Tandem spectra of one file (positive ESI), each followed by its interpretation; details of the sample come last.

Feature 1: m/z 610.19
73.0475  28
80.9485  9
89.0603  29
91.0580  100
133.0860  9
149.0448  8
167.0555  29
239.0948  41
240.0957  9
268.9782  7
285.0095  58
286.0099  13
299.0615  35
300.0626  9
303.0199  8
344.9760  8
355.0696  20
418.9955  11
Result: Reads as siloxane background ion. Eluted at 76 s.

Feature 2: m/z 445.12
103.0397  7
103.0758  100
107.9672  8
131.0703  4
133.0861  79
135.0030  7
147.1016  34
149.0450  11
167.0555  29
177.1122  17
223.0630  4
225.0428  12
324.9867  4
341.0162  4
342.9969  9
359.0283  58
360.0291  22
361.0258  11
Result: Reads as metal adduct ion. Eluted at 76 s.

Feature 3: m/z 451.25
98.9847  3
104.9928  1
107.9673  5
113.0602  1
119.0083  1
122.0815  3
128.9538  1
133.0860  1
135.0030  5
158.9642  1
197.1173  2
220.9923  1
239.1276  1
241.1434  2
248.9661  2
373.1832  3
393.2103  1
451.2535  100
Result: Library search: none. No confident formula. Low-mass fragments fit 122.0815 C4H12NO3+, 113.0602 C6H9O2+. Eluted at 77 s.

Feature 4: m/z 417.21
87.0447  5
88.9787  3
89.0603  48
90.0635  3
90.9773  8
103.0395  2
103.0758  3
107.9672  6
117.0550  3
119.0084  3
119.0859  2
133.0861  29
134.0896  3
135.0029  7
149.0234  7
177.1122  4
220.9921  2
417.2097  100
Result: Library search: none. No confident formula. Low-mass fragments fit 119.0859 C9H11+, 117.0550 C5H9O3+, 103.0758 C5H11O2+, 89.0603 C4H9O2+, 87.0447 C4H7O2+. Eluted at 78 s.

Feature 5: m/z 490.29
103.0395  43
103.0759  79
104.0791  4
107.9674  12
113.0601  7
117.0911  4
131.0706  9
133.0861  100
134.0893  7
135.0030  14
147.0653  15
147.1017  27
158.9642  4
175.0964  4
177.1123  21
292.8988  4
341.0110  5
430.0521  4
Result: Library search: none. No confident formula. Low-mass fragments fit 131.0706 C6H11O3+, 113.0601 C6H9O2+, 103.0759 C5H11O2+, 103.0395 C4H7O3+. Eluted at 79 s.

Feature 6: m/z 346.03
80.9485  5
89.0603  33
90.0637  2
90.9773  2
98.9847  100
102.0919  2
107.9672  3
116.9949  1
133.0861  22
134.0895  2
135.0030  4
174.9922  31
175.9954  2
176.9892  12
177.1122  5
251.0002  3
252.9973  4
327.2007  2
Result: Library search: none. No confident formula. Low-mass fragments fit 89.0603 C4H9O2+. Eluted at 80 s.

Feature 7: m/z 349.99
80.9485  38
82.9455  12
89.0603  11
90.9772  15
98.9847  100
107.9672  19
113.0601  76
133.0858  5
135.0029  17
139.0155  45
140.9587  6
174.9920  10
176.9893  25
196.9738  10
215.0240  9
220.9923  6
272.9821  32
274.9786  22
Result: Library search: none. No confident formula. Low-mass fragments fit 113.0601 C6H9O2+, 89.0603 C4H9O2+. Eluted at 80 s.

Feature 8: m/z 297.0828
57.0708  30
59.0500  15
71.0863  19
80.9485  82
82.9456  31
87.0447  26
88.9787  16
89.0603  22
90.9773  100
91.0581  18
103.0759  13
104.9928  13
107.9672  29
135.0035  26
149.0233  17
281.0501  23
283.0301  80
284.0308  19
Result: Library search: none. No confident formula. Low-mass fragments fit 103.0759 C5H11O2+, 89.0603 C4H9O2+, 87.0447 C4H7O2+, 71.0863 C5H11+, 59.0500 C3H7O+, 57.0708 C4H9+. Eluted at 82 s.

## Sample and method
Organism or sample type: Theonella swinhoei
Instrument: Q Exactive
Preparation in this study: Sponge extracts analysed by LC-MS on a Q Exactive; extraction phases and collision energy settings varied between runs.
Study: Theonella swinhoei (white chemotype)
Repository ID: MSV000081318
